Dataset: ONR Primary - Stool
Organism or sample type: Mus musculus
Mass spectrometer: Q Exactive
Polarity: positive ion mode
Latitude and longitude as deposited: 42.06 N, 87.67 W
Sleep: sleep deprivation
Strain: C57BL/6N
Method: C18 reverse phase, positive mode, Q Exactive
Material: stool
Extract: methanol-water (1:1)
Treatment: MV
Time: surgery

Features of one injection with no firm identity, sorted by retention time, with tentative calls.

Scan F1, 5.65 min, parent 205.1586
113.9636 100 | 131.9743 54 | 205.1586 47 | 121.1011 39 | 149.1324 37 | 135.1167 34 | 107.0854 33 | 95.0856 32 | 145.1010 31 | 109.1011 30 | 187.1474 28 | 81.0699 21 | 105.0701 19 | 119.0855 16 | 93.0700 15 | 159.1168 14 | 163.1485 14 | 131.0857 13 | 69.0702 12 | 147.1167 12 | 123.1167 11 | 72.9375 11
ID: Losses from the precursor: H2O to 187.1474, C2H2O to 163.1485, C2H6O to 159.1168. Ion formula C14H21O+; adduct and structure open.

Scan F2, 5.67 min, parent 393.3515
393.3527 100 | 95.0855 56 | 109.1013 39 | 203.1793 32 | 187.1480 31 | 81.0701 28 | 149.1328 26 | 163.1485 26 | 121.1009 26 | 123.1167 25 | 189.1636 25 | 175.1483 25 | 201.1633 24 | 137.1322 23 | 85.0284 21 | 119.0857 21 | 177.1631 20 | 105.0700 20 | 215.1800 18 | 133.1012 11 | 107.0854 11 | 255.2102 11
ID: Ion formula probably C29H45+.

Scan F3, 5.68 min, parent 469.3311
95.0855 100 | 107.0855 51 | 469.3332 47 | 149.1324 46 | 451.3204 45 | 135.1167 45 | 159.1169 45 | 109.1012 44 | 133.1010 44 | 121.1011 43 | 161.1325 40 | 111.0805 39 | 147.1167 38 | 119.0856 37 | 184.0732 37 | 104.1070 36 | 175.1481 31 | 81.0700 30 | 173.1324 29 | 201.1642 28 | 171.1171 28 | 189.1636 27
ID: Losses from the precursor: H2O to 451.3204. By mass alone: 149.1324 C11H17+, 107.0855 C8H11+, 95.0855 C7H11+. Formula: undetermined. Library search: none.

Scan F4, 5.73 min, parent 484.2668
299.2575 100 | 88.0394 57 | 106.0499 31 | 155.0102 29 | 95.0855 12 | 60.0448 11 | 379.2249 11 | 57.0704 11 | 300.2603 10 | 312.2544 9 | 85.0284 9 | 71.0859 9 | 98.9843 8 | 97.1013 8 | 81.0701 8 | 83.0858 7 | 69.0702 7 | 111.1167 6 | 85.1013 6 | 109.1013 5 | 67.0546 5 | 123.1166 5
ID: Tentatively the lipid LPS 15:0 (C21H42NO9P, [M+H]+).

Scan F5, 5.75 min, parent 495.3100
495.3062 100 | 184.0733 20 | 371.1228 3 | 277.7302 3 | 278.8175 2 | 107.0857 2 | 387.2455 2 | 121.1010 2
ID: By mass alone: 121.1010 C9H13+, 107.0857 C8H11+. Formula: undetermined. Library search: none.

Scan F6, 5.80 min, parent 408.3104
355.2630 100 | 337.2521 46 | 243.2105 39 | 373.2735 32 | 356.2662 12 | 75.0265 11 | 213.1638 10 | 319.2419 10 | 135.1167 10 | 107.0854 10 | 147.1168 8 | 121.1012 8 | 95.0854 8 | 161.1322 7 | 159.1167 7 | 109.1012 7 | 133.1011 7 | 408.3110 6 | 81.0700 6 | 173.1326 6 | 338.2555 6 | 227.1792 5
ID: Losses from the precursor: H2O + NH3 to 373.2735. [M+NH4]+ of C24H38O4; a weak lead is 7alpha-hydroxy-3-oxo-5beta-cholan-24-oate, CC(CCC(=O)O)C1CCC2C3C(O)CC4CC(=O)CCC4(C)C3CCC12C or something close to it.
Structure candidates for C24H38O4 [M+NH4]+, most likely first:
- 7alpha-hydroxy-3-oxo-5beta-cholan-24-oate, CC(CCC(=O)O)C1CCC2C3C(O)CC4CC(=O)CCC4(C)C3CCC12C, p=0.40
- 12alpha-hydroxy-3-oxo-5beta-cholan-24-oate, CC(CCC(=O)O)C1CCC2C3CCC4CC(=O)CCC4(C)C3CC(O)C12C, p=0.24
- 3beta-Hydroxy-11-oxo-5beta-cholan-24-oic Acid, CC(CCC(=O)O)C1CCC2C3CCC4CC(O)CCC4(C)C3C(=O)CC12C, p=0.06
- CC(CCC(=O)O)C1CCC2C3CC(=O)C4CC(O)CCC4(C)C3CCC12C, p=0.05
- not listed, p=0.25

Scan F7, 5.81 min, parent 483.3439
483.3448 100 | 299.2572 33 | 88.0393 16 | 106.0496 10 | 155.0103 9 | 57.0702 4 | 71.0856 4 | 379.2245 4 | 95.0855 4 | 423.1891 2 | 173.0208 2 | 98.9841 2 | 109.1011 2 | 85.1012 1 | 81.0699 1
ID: By mass alone: 106.0496 C3H8NO3+, 88.0393 C3H6NO2+, 57.0702 C4H9+. Formula: undetermined. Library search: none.

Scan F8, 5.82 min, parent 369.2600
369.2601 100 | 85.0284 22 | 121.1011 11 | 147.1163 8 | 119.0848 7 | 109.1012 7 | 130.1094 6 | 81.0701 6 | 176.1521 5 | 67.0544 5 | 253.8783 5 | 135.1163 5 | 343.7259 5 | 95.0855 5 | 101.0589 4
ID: By mass alone: 147.1163 C11H15+, 121.1011 C9H13+, 85.0284 C4H5O2+. Formula: undetermined. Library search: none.

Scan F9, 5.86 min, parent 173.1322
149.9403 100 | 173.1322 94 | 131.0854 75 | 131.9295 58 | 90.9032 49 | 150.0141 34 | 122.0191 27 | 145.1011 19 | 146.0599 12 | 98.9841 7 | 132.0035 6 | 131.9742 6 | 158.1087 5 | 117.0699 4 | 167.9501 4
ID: Losses from the precursor: C2H4 to 145.1011, C3H6 to 131.0854. Ion formula probably C13H17+. Some main peaks are unassigned, so the spectrum may be mixed.

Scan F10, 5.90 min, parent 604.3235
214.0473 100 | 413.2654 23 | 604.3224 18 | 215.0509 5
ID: Ion formula probably C34H47NNaO7+.
Structure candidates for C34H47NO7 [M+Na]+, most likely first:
- CC(CCC(=O)O)C1CCC2C3C(O)CC4CC(OC(=O)CC5C(=O)Nc6ccccc65)CCC4(C)C3CC(O)C12C (in silico), p=0.23
- not listed, p=0.77

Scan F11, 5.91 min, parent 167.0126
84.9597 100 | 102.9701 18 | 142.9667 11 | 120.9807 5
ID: Reads as inorganic or metal-containing ion.

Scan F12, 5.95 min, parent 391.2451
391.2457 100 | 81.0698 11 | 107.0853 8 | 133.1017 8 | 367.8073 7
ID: Ion formula probably C21H36NaO5+.

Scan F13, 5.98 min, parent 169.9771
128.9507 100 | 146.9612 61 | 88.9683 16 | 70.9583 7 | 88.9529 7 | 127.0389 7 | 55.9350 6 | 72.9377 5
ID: Reads as inorganic or metal-containing ion.

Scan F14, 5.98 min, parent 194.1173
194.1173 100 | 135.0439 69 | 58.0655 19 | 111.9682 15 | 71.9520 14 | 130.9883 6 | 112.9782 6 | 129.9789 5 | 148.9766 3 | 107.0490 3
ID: Losses from the precursor: C3H9N to 135.0439. Ion C11H16NO2+, likely [M]+ of C11H16NO2; structure open.
Structure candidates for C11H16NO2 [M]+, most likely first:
- (4-carboxyphenyl)methyl-trimethylazanium, C[N+](C)(C)Cc1ccc(C(=O)O)cc1, p=0.48
- (3-carboxyphenyl)methyl-trimethylazanium, C[N+](C)(C)Cc1cccc(C(=O)O)c1, p=0.03
- not listed, p=0.49

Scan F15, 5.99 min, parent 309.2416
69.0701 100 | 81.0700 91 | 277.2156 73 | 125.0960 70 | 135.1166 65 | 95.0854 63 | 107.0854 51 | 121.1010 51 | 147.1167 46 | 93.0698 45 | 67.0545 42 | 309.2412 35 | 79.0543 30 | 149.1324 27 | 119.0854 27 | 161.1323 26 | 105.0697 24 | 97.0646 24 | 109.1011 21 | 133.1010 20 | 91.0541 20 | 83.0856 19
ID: Losses from the precursor: CH4O to 277.2156. Tentatively the lipid FA 18:3;O methyl ester (C19H32O3, [M+H]+).
